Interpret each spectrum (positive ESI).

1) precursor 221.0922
52.223,4%
55.119,4%
57.205,4%
62.648,3%
75.736,4%
87.405,4%
90.977,15%
138.501,4%
161.071,44% = C9H9N2O+ (loss of C2H4O2)
221.093,100% = precursor
Interpretation: Ion C11H13N2O3+, likely [M+H]+ of C11H12N2O3; structure open. Confidence 0.97. Eluted at 2.6 min.

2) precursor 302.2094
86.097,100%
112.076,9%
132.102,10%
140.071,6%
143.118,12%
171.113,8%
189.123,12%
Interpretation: Small ions: 171.113 C8H15N2O2+, 143.118 C7H15N2O+, 140.071 C7H10NO2+, 132.102 C6H14NO2+, 112.076 C6H10NO+, 86.097 C5H12N+. Eluted at 2.6 min.

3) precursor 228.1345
70.065,27% = C4H8N+ (loss of C6H10N2O3)
72.081,11% = C4H10N+ (loss of C6H8N2O3)
86.097,100% = C5H12N+ (loss of C5H6N2O3)
87.055,10% = C3H7N2O+ (loss of C7H11NO2)
138.092,7% = C8H12NO+ (loss of C2H6N2O2)
141.102,22% = C7H13N2O+ (loss of C3H5NO2)
155.118,30% = C8H15N2O+ (loss of C2H3NO2)
183.113,12% = C9H15N2O2+ (loss of CH3NO)
200.140,22% = C9H18N3O2+ (loss of CO)
201.124,8% = C9H17N2O3+ (loss of HCN)
Interpretation: Best ion formula, uncertain: C10H18N3O3+. The call may need more than this one scan. Confidence 0.77. Eluted at 2.6 min.

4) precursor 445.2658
70.066,13% = C4H8N+
72.081,58% = C4H10N+
84.081,13% = C5H10N+
86.097,100% = C5H12N+
89.071,14% = C3H9N2O+
200.104,24% = C8H14N3O3+
215.139,13% = C10H19N2O3+
217.155,7% = C10H21N2O3+
229.118,13% = C10H17N2O4+
243.134,11% = C11H19N2O4+
Interpretation: Ion C20H37N4O7+, likely [M+H]+ of C20H36N4O7; structure open. Confidence 0.80. Eluted at 2.6 min.

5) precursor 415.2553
70.066,30% = C4H8N+
72.081,27% = C4H10N+
86.097,100% = C5H12N+
89.060,47% = C4H9O2+
129.103,6% = C6H13N2O+
133.086,32% = C6H13O3+
189.124,6% = C8H17N2O3+
199.181,13% = C11H23N2O+
215.139,6% = C10H19N2O3+
227.176,6% = C12H23N2O2+ (loss of C7H12N2O4)
Interpretation: Best ion formula, uncertain: C19H35N4O6+. Confidence 0.74. Eluted at 2.6 min.

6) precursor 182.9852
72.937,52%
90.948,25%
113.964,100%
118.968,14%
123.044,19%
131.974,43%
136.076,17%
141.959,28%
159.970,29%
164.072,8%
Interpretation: Reads as inorganic or metal-containing ion. Confidence 0.80. Eluted at 2.7 min.

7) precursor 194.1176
58.066,18% = C3H8N+ (loss of C8H8O2)
71.952,8%
111.968,4%
135.044,68% = C8H7O2+ (loss of C3H9N)
194.118,100% = precursor
Interpretation: [M]+ of C11H16NO2; a weak lead is (4-carboxyphenyl)methyl-trimethylazanium, C[N+](C)(C)Cc1ccc(C(=O)O)cc1 or something close to it. Confidence 0.52. Eluted at 2.7 min.
Chance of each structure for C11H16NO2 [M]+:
(4-carboxyphenyl)methyl-trimethylazanium, C[N+](C)(C)Cc1ccc(C(=O)O)cc1 (0.48)
(3-carboxyphenyl)methyl-trimethylazanium, C[N+](C)(C)Cc1cccc(C(=O)O)c1 (0.06)
not listed (0.46)

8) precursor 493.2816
70.066,59% = C4H8N+
72.081,24% = C4H10N+
86.097,30% = C5H12N+
98.097,31% = C6H12N+
155.118,49% = C8H15N2O+
229.155,31% = C11H21N2O3+
229.202,29% = C11H25N4O+
251.071,30% = C16H11O3+
265.087,72% = C17H13O3+
493.282,100% = precursor
Interpretation: Ion C28H37N4O4+, likely [M+H]+ of C28H36N4O4; structure open. Confidence 0.73. Eluted at 2.7 min.
Chance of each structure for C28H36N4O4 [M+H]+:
O=C1C2c3cc(ccc3OC2c2ccc(O)cc2)C2CC(O)=NCCCN1CCCCNCCCN2 (0.24)
O=C1CC2NCCCNCCCCN(CCCN1)C(=O)C=Cc1ccc(O)c(c1)Oc1ccc2cc1 (0.20)
O=C1CC2NCCCNCCCCN(CCCN1)C(=O)C1c3c(cccc32)OC1c1ccc(O)cc1 (0.06)
O=C1CC2NCCCCNCCCN(CCCN1)C(=O)C1c3cc2ccc3OC1c1ccc(O)cc1 (0.03)
not listed (0.47)

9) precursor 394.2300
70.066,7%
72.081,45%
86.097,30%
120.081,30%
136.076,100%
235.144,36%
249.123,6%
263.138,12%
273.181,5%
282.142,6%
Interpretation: Small ions: 136.076 C8H10NO+, 120.081 C8H10N+, 86.097 C5H12N+, 72.081 C4H10N+, 70.066 C4H8N+. Eluted at 2.7 min.

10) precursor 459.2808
70.066,15% = C4H8N+
72.081,84% = C4H10N+
84.045,6% = C4H6NO+
86.097,59% = C5H12N+
89.060,100% = C4H9O2+
133.086,55% = C6H13O3+
177.112,6% = C8H17O4+
201.123,41% = C9H17N2O3+
229.118,32% = C10H17N2O4+
231.170,18% = C11H23N2O3+
Interpretation: Ion C21H39N4O7+, likely [M+H]+ of C21H38N4O7; structure open. Confidence 0.90. Eluted at 2.7 min.

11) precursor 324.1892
70.065,5% = C4H8N+
86.097,7% = C5H12N+
154.084,4% = C6H13NNaO2+ (loss of C8H14N2O2)
166.087,13% = C9H12NO2+ (loss of C5H15N2NaO2)
192.067,5%
198.114,4%
211.105,49% = C8H16N2NaO3+ (loss of C6H11NO)
259.110,4%
265.085,5%
324.190,100% = precursor
Interpretation: Best ion formula, uncertain: C14H27N3NaO4+. Confidence 0.74. Eluted at 2.8 min.
Chance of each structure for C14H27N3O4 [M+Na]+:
Ile-Ala-Val, CCC(C)C(N)C(=O)NC(C)C(=O)NC(C(=O)O)C(C)C (0.08)
Ile-Val-Ala, CCC(C)C(N)C(=O)NC(C(=O)NC(C)C(=O)O)C(C)C (0.05)
Ile-Leu-Gly, CCC(C)C(N)C(=O)NC(CC(C)C)C(=O)NCC(=O)O (0.05)
CCNC(=O)C(CCCC(=O)O)NC(=O)C(N)C(C)CC (in silico) (0.03)
not listed (0.79)

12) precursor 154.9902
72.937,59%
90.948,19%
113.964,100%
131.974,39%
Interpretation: Reads as inorganic or metal-containing ion. Confidence 0.80. Eluted at 2.8 min.

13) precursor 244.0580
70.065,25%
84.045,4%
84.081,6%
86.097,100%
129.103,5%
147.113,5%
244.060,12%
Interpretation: Best ion formula, uncertain: C11H11NNaO4+. This ion alone may not settle the call. Some main peaks are unassigned, so the spectrum may be mixed. Eluted at 2.8 min.

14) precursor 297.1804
86.096,12% = C5H12N+
120.081,9% = C8H10N+ (loss of C7H15NO4)
139.050,100% = C6H7N2O2+ (loss of C9H18O2)
141.128,6% = C9H17O+ (loss of C6H8N2O3)
158.928,6%
186.923,8%
204.933,8%
232.929,51%
250.939,36%
297.182,57% = precursor
Interpretation: Best ion formula, uncertain: C15H25N2O4+. This ion alone may not settle the call. Confidence 0.53. Eluted at 2.8 min.

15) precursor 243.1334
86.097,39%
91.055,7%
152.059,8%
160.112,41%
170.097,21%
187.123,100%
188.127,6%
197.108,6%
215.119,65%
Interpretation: Small ions: 91.055 C7H7+, 86.097 C5H12N+. Eluted at 2.8 min.

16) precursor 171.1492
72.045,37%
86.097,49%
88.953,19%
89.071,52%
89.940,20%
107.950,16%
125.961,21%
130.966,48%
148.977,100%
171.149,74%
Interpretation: Best ion formula, uncertain: C9H19N2O+. Eluted at 2.8 min.

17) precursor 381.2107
70.065,3% = C4H8N+
86.097,10% = C5H12N+
91.911,2%
101.071,2% = C4H9N2O+
120.081,3% = C8H10N+
184.028,2%
187.145,16%
215.139,2% = C10H19N2O3+ (loss of C6H11N2NaO2)
364.184,4% = C16H27N3NaO5+ (loss of NH3)
381.212,100% = precursor
Interpretation: Best ion formula, uncertain: C16H30N4NaO5+. This scan alone may not settle the call. Confidence 0.66. Eluted at 2.8 min.

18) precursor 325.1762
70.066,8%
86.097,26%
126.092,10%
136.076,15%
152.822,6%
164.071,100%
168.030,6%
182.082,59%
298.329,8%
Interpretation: Small ions: 136.076 C8H10NO+, 86.097 C5H12N+, 70.066 C4H8N+. Ranked ion formulas (unconfirmed): C16H25N2O5+, score 0.34. Eluted at 2.9 min.

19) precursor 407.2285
70.066,19% = C4H8N+
84.081,16% = C5H10N+
86.097,100% = C5H12N+
120.081,40% = C8H10N+
129.102,15% = C6H13N2O+
130.086,6% = C6H12NO2+
131.118,6% = C6H15N2O+
160.177,4%
166.086,6% = C9H12NO2+
336.659,5%
Interpretation: Ion C20H31N4O5+, likely [M+H]+ of C20H30N4O5; structure open. Confidence 0.98. Eluted at 2.9 min.
Chance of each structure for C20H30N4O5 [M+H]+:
Leu-Gln-Phe, CC(C)CC(N)C(=O)NC(CCC(N)=O)C(=O)NC(Cc1ccccc1)C(=O)O (0.27)
Ile-Gln-Phe, CCC(C)C(N)C(=O)NC(CCC(N)=O)C(=O)NC(Cc1ccccc1)C(=O)O (0.03)
not listed (0.70)

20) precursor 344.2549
72.081,37% = C4H10N+
86.097,100% = C5H12N+
185.165,65% = C10H21N2O+ (loss of C7H13NO3)
213.160,23% = C11H21N2O2+ (loss of C6H13NO2)
231.170,7% = C11H23N2O3+ (loss of C6H11NO)
Interpretation: [M+H]+ of C17H33N3O4; a weak lead is Val-Leu-Ile, CCC(C)C(NC(=O)C(CC(C)C)NC(=O)C(N)C(C)C)C(=O)O or something close to it. Confidence 0.52. Eluted at 2.9 min.
Chance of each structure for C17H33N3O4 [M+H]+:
Val-Ile-Ile, CCC(C)C(NC(=O)C(NC(=O)C(N)C(C)C)C(C)CC)C(=O)O (0.06)
Val-Ile-Leu, CCC(C)C(NC(=O)C(N)C(C)C)C(=O)NC(CC(C)C)C(=O)O (0.04)
Val-Leu-Ile, CCC(C)C(NC(=O)C(CC(C)C)NC(=O)C(N)C(C)C)C(=O)O (0.03)
not listed (0.87)

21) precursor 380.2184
70.065,7% = C4H8N+
74.060,14% = C3H8NO+
86.097,100% = C5H12N+
120.081,15% = C8H10N+
130.050,5% = C5H8NO3+
142.123,15% = C8H16NO+
166.086,24% = C9H12NO2+
187.144,40% = C9H19N2O2+ (loss of C10H11NO3)
215.139,25% = C10H19N2O3+ (loss of C9H11NO2)
267.134,18% = C13H19N2O4+ (loss of C6H11NO)
Interpretation: [M+H]+ of C19H29N3O5; a weak lead is Ile-Thr-Phe, CCC(C)C(N)C(=O)NC(C(=O)NC(Cc1ccccc1)C(=O)O)C(C)O or something close to it. Confidence 0.57. Eluted at 2.9 min.
Chance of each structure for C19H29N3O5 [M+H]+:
Ile-Thr-Phe, CCC(C)C(N)C(=O)NC(C(=O)NC(Cc1ccccc1)C(=O)O)C(C)O (0.57)
Leu-Thr-Phe, CC(C)CC(N)C(=O)NC(C(=O)NC(Cc1ccccc1)C(=O)O)C(C)O (0.08)
not listed (0.35)

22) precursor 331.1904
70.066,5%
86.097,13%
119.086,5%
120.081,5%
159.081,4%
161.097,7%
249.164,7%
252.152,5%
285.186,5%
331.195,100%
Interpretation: Mass differences fit CH2O2 to 285.186. Small ions: 120.081 C8H10N+, 119.086 C9H11+, 86.097 C5H12N+, 70.066 C4H8N+. Eluted at 2.9 min.

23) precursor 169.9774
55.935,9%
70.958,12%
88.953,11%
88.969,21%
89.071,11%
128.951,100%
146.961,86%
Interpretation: Reads as inorganic or metal-containing ion. Confidence 0.80. Eluted at 2.9 min.

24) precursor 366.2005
70.066,16% = C4H8N+
86.097,37% = C5H12N+
110.072,18% = C5H8N3+
120.081,14% = C8H10N+
138.055,7% = C7H8NO2+
166.087,6% = C9H12NO2+
173.129,100% = C8H17N2O2+ (loss of C10H11NO3)
201.125,13%
229.156,14%
235.119,6%
Interpretation: [M+H]+ of C18H27N3O5; a weak lead is Ser-Leu-Phe, CC(C)CC(NC(=O)C(N)CO)C(=O)NC(Cc1ccccc1)C(=O)O or something close to it. Confidence 0.52. Eluted at 2.9 min.
Chance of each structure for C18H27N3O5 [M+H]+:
Ser-Leu-Phe, CC(C)CC(NC(=O)C(N)CO)C(=O)NC(Cc1ccccc1)C(=O)O (0.26)
Ser-Ile-Phe, CCC(C)C(NC(=O)C(N)CO)C(=O)NC(Cc1ccccc1)C(=O)O (0.07)
not listed (0.67)

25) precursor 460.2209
70.065,7% = C4H8N+
72.081,7% = C4H10N+
86.097,27% = C5H12N+
120.081,2% = C8H10N+
169.026,2% = C9H6NaO2+
201.123,2% = C9H17N2O3+
215.140,4% = C10H19N2O3+
227.176,2%
314.184,7% = C16H25N3NaO2+ (loss of C9H6O2)
460.221,100% = precursor
Interpretation: Best ion formula, uncertain: C25H31N3NaO4+. This scan alone may not settle the call. Confidence 0.89. Eluted at 2.9 min.

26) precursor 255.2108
84.960,9%
109.101,9% = C8H13+ (loss of C11H14)
119.086,9% = C9H11+ (loss of C10H16)
133.101,9% = C10H13+ (loss of C9H14)
147.117,11% = C11H15+ (loss of C8H12)
159.117,11% = C12H15+ (loss of C7H12)
173.132,26% = C13H17+ (loss of C6H10)
176.939,7%
232.928,27%
255.211,100% = precursor
Interpretation: Ion formula C19H27+; adduct and structure open. Confidence 1.00. Eluted at 2.9 min.
Chance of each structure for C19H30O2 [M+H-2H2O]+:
CC12C=CCC1C1C(O)CC3CC(O)CCC3(C)C1CC2 (0.07)
CC12C=CC3C(CCC4CC(O)CCC43C)C1CCC2O (0.05)
Cetadiol, CC12CCC3C(CC=C4CC(O)CCC43C)C1CC(O)C2 (0.03)
not listed (0.85)

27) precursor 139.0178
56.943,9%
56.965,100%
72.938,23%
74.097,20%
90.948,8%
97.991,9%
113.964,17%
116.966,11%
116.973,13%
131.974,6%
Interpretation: Reads as inorganic or metal-containing ion. Confidence 0.80. Eluted at 3.0 min.

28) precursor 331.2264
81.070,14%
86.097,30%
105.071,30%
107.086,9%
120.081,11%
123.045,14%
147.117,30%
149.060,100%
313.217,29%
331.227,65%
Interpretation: Mass differences fit H2O to 313.217. Small ions: 147.117 C11H15+, 123.045 C7H7O2+, 120.081 C8H10N+, 105.071 C8H9+, 86.097 C5H12N+, 81.070 C6H9+. Eluted at 3.0 min.

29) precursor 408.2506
72.081,5% = C4H10N+
86.097,100% = C5H12N+
120.081,22% = C8H10N+
136.076,84% = C8H10NO+
166.087,6% = C9H12NO2+
215.138,6% = C10H19N2O3+ (loss of C11H15NO2)
249.160,44% = C14H21N2O2+ (loss of C7H13NO3)
277.154,4% = C15H21N2O3+ (loss of C6H13NO2)
295.166,4% = C15H23N2O4+ (loss of C6H11NO)
359.381,5%
Interpretation: [M+H]+ of C21H33N3O5; a weak lead is Tyr-Leu-Ile, CCC(C)C(NC(=O)C(CC(C)C)NC(=O)C(N)Cc1ccc(O)cc1)C(=O)O or something close to it. Confidence 0.52. Eluted at 3.0 min.
Chance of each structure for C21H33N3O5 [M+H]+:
Tyr-Leu-Leu, CC(C)CC(NC(=O)C(CC(C)C)NC(=O)C(N)Cc1ccc(O)cc1)C(=O)O (0.04)
Tyr-Leu-Ile, CCC(C)C(NC(=O)C(CC(C)C)NC(=O)C(N)Cc1ccc(O)cc1)C(=O)O (0.04)
Neurotensin 11-13, CCC(C)C(NC(=O)C(N)Cc1ccc(O)cc1)C(=O)NC(CC(C)C)C(=O)O (0.03)
Leu-Tyr-Ile, CCC(C)C(NC(=O)C(Cc1ccc(O)cc1)NC(=O)C(N)CC(C)C)C(=O)O (0.03)
not listed (0.86)

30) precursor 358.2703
86.097,100% = C5H12N+
137.060,11% = C8H9O2+
199.180,48% = C11H23N2O+ (loss of C7H13NO3)
227.175,8% = C12H23N2O2+ (loss of C6H13NO2)
Interpretation: Ion C18H36N3O4+, likely [M+H]+ of C18H35N3O4; structure open. Confidence 0.98. Eluted at 3.1 min.
Chance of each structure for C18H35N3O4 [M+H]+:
Leu-leu-leu, CC(C)CC(N)C(=O)NC(CC(C)C)C(=O)NC(CC(C)C)C(=O)O (0.15)
Ile-Ile-Ile, CCC(C)C(N)C(=O)NC(C(=O)NC(C(=O)O)C(C)CC)C(C)CC (0.04)
not listed (0.81)

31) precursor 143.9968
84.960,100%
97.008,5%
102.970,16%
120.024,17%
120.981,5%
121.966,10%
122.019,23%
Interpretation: Reads as inorganic or metal-containing ion. This scan alone may not settle the call. Confidence 0.78. Eluted at 3.1 min.

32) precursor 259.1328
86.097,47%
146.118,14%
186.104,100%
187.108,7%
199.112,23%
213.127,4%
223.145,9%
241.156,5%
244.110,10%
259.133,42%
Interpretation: Mass differences fit C2H4O2 to 199.112. Small ions: 86.097 C5H12N+. Eluted at 3.1 min.

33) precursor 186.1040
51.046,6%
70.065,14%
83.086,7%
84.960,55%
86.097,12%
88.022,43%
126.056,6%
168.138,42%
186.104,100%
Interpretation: Small ions: 86.097 C5H12N+, 83.086 C6H11+, 70.065 C4H8N+. Eluted at 3.1 min.

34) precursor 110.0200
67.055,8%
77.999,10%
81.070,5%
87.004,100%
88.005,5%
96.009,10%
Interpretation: Probably not a sample metabolite as such: magnesium adduct ion, MgC2H4N3O+. This scan alone may not settle the call. Confidence 0.90. Eluted at 3.1 min.

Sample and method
Organism: Rattus norvegicus
Instrument: Q Exactive
Preparation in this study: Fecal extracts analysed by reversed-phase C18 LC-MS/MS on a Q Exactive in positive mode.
Setting: chronic disruption of rhythms
Treatment: prebiotic diet
Material: feces
Dataset: ONR Primary - Rat - fecal
